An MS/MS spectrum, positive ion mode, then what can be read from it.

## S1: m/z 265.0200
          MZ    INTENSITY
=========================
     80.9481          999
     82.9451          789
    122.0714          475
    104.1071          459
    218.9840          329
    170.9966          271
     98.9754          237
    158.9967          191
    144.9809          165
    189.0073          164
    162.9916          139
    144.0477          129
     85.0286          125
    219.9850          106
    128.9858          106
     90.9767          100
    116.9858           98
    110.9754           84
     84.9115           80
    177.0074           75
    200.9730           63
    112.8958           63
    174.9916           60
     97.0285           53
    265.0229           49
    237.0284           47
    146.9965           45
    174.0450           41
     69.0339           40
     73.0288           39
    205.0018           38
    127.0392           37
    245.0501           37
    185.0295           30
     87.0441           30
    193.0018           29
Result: Reads as inorganic or metal-containing ion. A better scan would help confirm this. Retention time: 0.3 min.

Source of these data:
Sample origin: Homo sapiens
Instrument: Q Exactive
Extract: ethanol-water (9:1)
Method: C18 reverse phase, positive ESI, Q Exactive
Material: arm skin swab
Time: day 5
Tags: SEED, untargeted metabolomics, fecal
Accession: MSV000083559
